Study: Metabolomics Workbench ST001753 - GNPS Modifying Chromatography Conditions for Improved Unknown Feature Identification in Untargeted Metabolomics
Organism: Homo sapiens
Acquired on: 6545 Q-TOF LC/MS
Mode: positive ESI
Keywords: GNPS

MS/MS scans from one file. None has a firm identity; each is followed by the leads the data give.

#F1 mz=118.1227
44.0502:616[C2H6N+] 44.9921:62 45.0340:158[C2H5O+] 55.9344:62 58.0652:738[C3H8N+] 59.0732:999 67.9341:61 70.0635:42 71.9290:206 72.0809:393[C4H10N+] 72.9370:320 74.0966:187[C4H12N+] 89.9396:112 100.1113:234[C6H14N+] 118.1223:154[precursor]
What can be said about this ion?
[M+H]+ of C6H15NO, probably N,N-Diethylethanolamine, CCN(CC)CCO. Confidence 0.83.
Ranked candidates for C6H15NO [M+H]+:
- N,N-Diethylethanolamine, CCN(CC)CCO (83%)
- other (17%)

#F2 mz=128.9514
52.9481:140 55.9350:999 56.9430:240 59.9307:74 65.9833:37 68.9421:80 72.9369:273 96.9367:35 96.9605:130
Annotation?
Likely inorganic or metal-containing ion. Confidence 0.80.

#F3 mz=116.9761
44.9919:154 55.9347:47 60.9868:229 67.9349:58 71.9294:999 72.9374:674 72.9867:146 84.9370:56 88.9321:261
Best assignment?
Likely inorganic or metal-containing ion. Confidence 0.80.

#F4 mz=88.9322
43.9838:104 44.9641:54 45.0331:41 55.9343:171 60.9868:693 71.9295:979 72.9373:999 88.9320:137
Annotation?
Likely inorganic or metal-containing ion. Confidence 0.80.

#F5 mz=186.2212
41.0387:170[C3H5+] 55.9342:28 56.9430:168 57.0703:524[C4H9+] 74.0958:183[C4H12N+] 84.9592:18 86.0960:71[C5H12N+] 97.9651:41 126.0889:72 130.0728:60 130.1577:226[C8H20N+] 139.9138:90 140.9098:26 140.9846:41 143.9359:62 152.8422:17 153.9908:62 162.9047:28 186.2202:999[precursor]
Annotation?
Tentative composition C12H28N+. This spectrum alone may not be enough to confirm it. Confidence 0.83.

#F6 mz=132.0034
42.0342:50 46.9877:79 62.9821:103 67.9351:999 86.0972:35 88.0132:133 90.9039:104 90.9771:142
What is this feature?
Likely inorganic or metal-containing ion. Confidence 0.80.

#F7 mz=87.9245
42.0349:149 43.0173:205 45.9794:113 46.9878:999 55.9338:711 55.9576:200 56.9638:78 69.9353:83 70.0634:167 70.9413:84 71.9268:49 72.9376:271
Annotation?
Likely inorganic or metal-containing ion. Confidence 0.80.

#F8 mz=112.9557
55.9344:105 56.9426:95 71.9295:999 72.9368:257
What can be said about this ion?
Likely inorganic or metal-containing ion. Confidence 0.80.

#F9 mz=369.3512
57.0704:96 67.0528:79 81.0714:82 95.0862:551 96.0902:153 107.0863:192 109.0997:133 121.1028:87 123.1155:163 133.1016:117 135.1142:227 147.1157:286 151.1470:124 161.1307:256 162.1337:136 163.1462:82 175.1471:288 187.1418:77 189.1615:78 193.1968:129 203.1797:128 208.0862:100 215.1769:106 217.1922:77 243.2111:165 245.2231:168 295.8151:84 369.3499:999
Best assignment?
The ion is C27H45+.

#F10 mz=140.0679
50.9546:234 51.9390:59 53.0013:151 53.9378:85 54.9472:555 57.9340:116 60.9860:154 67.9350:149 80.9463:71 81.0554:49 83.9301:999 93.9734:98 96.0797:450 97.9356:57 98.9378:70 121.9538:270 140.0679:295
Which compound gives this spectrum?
Tentative composition C5H11NNaO2+. This spectrum alone may not be enough to confirm it. Some main peaks are unassigned, so the spectrum may be mixed.

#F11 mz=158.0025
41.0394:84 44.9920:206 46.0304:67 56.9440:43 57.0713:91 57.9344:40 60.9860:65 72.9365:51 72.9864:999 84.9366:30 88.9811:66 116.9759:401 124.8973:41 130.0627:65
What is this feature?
Likely inorganic or metal-containing ion. Confidence 0.80.

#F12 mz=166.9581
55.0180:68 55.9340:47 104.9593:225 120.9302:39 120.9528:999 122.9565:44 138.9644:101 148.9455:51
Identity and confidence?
Likely inorganic or metal-containing ion. Confidence 0.80.

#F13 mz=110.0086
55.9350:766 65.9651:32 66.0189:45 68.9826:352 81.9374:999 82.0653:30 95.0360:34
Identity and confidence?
Likely inorganic or metal-containing ion. Confidence 0.80.

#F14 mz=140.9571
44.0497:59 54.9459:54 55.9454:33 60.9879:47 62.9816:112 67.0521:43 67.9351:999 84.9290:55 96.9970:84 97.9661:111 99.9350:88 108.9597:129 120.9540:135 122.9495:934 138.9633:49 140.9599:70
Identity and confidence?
Likely inorganic or metal-containing ion. Confidence 0.80.

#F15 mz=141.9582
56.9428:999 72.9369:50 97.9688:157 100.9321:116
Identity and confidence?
Likely inorganic or metal-containing ion. Confidence 0.80.

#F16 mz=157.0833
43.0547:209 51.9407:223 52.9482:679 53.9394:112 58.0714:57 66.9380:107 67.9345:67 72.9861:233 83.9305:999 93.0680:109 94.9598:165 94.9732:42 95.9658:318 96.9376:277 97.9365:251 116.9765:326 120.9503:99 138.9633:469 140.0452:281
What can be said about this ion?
Precursor loses CH2O2 + H2O to 93.0680. Small ions: 43.0547 C3H7+. No confident formula. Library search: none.

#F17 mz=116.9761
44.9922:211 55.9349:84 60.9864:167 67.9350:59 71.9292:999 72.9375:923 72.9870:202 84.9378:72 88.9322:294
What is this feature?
Likely inorganic or metal-containing ion. Confidence 0.80.

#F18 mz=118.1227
44.0502:364[C2H6N+] 45.0341:93[C2H5O+] 58.0654:691[C3H8N+] 59.0737:999 67.9350:69 71.9295:143 72.0811:306[C4H10N+] 72.9365:228 74.0969:76[C4H12N+] 85.9375:43 89.9406:68 100.1121:168[C6H14N+] 118.1219:90[precursor]
Best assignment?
[M+H]+ of C6H15NO, probably N,N-Diethylethanolamine, CCN(CC)CCO. Likely class: Organonitrogen compounds. Confidence 0.83.
Ranked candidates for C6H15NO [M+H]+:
- N,N-Diethylethanolamine, CCN(CC)CCO (83%)
- other (17%)

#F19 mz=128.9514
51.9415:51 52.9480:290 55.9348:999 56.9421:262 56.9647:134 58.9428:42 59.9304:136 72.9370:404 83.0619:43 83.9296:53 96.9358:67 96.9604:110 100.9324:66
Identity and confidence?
Likely inorganic or metal-containing ion. Confidence 0.80.
